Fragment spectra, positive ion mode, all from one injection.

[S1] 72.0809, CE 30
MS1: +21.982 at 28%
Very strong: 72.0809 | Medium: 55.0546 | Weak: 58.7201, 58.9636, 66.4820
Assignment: Ion formula C4H10N+; adduct and structure open. A better scan would help confirm this. RT = 55 s.
Fragment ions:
- 55.0546: C4H7+
- 72.0809: C4H10N+ (precursor)

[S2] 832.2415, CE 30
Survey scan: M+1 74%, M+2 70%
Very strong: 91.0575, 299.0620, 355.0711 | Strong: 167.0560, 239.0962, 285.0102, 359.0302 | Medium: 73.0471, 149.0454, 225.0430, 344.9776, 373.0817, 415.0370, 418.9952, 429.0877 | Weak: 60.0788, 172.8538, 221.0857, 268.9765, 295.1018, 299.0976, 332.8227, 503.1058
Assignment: Likely siloxane background ion. RT = 58 s

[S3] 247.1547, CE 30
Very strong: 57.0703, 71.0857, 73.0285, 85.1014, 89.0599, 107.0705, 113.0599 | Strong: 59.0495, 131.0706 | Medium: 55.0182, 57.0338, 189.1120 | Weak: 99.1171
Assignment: Ion formula probably C12H23O5+. The spectrum may be mixed. RT = 64 s.
Fragment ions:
- 55.0182: C3H3O+
- 57.0338: C3H5O+
- 57.0703: C4H9+
- 59.0495: C3H7O+
- 71.0857: C5H11+
- 73.0285: C3H5O2+
- 85.1014: C6H13+
- 89.0599: C4H9O2+
- 99.1171: C7H15+
- 107.0705: C4H11O3+
- 113.0599: C6H9O2+
- 131.0706: C6H11O3+
- 189.1120: C9H17O4+

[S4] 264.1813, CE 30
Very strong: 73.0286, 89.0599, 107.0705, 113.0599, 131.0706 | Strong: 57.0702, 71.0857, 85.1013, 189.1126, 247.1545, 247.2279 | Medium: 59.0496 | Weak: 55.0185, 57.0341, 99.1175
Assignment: Ion formula probably C12H26NO5+. The spectrum may be mixed. RT = 64 s.
Fragment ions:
- 57.0702: C4H9+
- 59.0496: C3H7O+
- 71.0857: C5H11+
- 73.0286: C3H5O2+
- 85.1013: C6H13+
- 89.0599: C4H9O2+
- 107.0705: C4H11O3+
- 113.0599: C6H9O2+
- 131.0706: C6H11O3+
- 189.1126: C9H17O4+
- 247.1545: C12H23O5+

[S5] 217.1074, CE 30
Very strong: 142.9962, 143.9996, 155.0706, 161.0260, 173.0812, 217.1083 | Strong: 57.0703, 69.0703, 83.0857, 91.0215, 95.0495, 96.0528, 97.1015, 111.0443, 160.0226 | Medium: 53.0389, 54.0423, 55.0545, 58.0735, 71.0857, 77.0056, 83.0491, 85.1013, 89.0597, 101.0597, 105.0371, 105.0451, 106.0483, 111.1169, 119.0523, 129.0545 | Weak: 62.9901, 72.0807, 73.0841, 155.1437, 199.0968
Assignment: Ion formula probably C10H17O5+. The spectrum may be mixed. RT = 65 s.
Possible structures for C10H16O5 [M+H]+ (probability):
- Lactone G (AA-DEG), O=C1CCCCC(=O)OCCOCCO1 49%
- something else 51%
Fragment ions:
- 53.0389: C4H5+
- 55.0545: C4H7+
- 57.0703: C4H9+
- 69.0703: C5H9+
- 71.0857: C5H11+
- 83.0491: C5H7O+
- 83.0857: C6H11+
- 85.1013: C6H13+
- 89.0597: C4H9O2+
- 95.0495: C6H7O+
- 97.1015: C7H13+
- 101.0597: C5H9O2+
- 111.0443: C6H7O2+
- 111.1169: C8H15+
- 129.0545: C6H9O3+
- 155.0706: C8H11O3+
- 173.0812: C8H13O4+
- 199.0968: C10H15O4+
- 217.1083: C10H17O5+ (precursor)

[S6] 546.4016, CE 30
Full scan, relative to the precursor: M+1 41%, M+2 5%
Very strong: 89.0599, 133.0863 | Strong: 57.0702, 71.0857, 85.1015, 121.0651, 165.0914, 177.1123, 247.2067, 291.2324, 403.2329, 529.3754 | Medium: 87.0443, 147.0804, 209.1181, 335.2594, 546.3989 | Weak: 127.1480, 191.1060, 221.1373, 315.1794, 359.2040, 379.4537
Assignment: Tentatively CCCCCCCCCc1ccc(OCCOCCOCCOCCOCCOCCOCCO)cc1 (C29H52O8, [M+NH4]+). RT = 68 s.
Possible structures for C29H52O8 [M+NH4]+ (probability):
- CCCCCCCCCc1ccc(OCCOCCOCCOCCOCCOCCOCCO)cc1 56%
- CCCCCCC(C)(C)c1ccc(OCCOCCOCCOCCOCCOCCOCCO)cc1 9%
- CCC(C)CCC(CC)c1ccc(OCCOCCOCCOCCOCCOCCOCCO)cc1 4%
- something else 31%
Fragment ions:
- 57.0702: C4H9+
- 71.0857: C5H11+
- 85.1015: C6H13+
- 87.0443: C4H7O2+
- 121.0651: C8H9O+
- 147.0804: C10H11O+
- 165.0914: C10H13O2+
- 209.1181: C12H17O3+
- 247.2067: C17H27O+
- 291.2324: C19H31O2+
- 403.2329: C20H35O8+
- 529.3754: C29H53O8+
- 546.3989: C29H56NO8+ (precursor)

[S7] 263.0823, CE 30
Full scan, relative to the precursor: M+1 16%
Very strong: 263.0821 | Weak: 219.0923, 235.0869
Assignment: Ion C16H11N2O2+, likely [M+H]+ of C16H10N2O2; structure open. RT = 68 s.
Fragment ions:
- 219.0923: C15H11N2+
- 235.0869: C15H11N2O+
- 263.0821: C16H11N2O2+ (precursor)

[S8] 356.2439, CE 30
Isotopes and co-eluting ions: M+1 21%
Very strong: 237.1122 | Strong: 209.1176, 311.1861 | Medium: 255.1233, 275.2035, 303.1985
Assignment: Ion C19H34NO5+, likely [M+NH4]+ of C19H30O5; structure open. RT = 70 s

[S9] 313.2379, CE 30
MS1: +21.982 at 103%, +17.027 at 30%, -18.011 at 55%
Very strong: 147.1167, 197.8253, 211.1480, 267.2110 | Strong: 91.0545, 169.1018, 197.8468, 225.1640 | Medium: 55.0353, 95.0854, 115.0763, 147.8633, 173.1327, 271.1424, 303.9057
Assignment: Ion formula probably C18H33O4+. Another ion of the same compound would help confirm this. RT = 76 s.
Fragment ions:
- 91.0545: C7H7+
- 95.0854: C7H11+
- 115.0763: C6H11O2+
- 147.1167: C11H15+
- 169.1018: C13H13+
- 211.1480: C16H19+
- 225.1640: C17H21+

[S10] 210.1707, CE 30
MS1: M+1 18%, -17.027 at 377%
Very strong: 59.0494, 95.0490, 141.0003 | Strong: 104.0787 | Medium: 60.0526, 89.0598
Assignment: Ion C9H24NO4+, likely [M+NH4]+ of C9H20O4; structure open. RT = 79 s.
Fragment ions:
- 59.0494: C3H7O+
- 89.0598: C4H9O2+
- 95.0490: C6H7O+

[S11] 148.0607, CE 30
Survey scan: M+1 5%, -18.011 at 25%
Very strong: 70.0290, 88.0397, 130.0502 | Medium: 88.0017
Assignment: Ion C5H10NO4+, likely [M+H]+ of C5H9NO4; structure open. RT = 83 s.
Possible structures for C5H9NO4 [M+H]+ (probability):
- 3-Aminopentanedioic acid, NC(CC(=O)O)CC(=O)O 30%
- something else 70%
Fragment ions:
- 70.0290: C3H4NO+
- 88.0397: C3H6NO2+
- 130.0502: C5H8NO3+

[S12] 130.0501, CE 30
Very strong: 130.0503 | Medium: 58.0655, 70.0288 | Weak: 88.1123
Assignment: Ion C5H8NO3+, likely [M+H]+ of C5H7NO3; structure open. RT = 83 s.
Possible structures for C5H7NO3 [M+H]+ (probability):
- dimethadione, CC1(C)OC(=O)N=C1O 37%
- 2-oxo-2-(prop-1-en-2-ylamino)acetic acid, C=C(C)NC(=O)C(=O)O 3%
- something else 60%
Fragment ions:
- 58.0655: C3H8N+
- 70.0288: C3H4NO+
- 130.0503: C5H8NO3+ (precursor)

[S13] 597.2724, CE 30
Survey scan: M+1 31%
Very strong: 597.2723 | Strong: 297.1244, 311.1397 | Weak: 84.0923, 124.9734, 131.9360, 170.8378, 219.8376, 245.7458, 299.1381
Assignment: Ion formula probably C34H37N4O6+. RT = 84 s.
Fragment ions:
- 297.1244: C17H17N2O3+
- 311.1397: C18H19N2O3+
- 597.2723: C34H37N4O6+ (precursor)

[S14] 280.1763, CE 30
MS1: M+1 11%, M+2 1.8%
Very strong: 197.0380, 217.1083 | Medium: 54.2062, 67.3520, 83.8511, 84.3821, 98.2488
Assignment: Ion formula probably C12H26NO6+. Another ion of the same compound would help confirm this. Much of the strong signal is not assigned to this ion. RT = 90 s

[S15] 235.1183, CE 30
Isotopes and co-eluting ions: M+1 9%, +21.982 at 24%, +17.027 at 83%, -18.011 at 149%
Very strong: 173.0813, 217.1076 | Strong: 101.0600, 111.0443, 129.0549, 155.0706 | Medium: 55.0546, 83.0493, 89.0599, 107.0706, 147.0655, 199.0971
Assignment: Tentatively 6-[2-(2-hydroxyethoxy)ethoxy]-6-oxohexanoic acid, O=C(O)CCCCC(=O)OCCOCCO (C10H18O6, [M+H]+). RT = 90 s.
Possible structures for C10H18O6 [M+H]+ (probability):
- 6-[2-(2-hydroxyethoxy)ethoxy]-6-oxohexanoic acid, O=C(O)CCCCC(=O)OCCOCCO 53%
- bis(2-hydroxyethyl) hexanedioate, O=C(CCCCC(=O)OCCO)OCCO 18%
- something else 29%
Fragment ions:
- 55.0546: C4H7+
- 83.0493: C5H7O+
- 89.0599: C4H9O2+
- 101.0600: C5H9O2+
- 107.0706: C4H11O3+
- 111.0443: C6H7O2+
- 129.0549: C6H9O3+
- 147.0655: C6H11O4+
- 155.0706: C8H11O3+
- 173.0813: C8H13O4+
- 199.0971: C10H15O4+
- 217.1076: C10H17O5+

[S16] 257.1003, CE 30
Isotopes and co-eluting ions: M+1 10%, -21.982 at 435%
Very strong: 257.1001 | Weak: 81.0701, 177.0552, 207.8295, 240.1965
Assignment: Ion formula C10H18NaO6+; adduct and structure open. Another ion of the same compound would help confirm this. RT = 91 s

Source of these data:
Organism or sample type: Homo sapiens
Instrument: Thermo Q Exactive Plus Orbitrap
This injection: material: jejunum lumen supernatant; method: HILIC, positive mode; time: time point 4; factor: Time point 4
Project: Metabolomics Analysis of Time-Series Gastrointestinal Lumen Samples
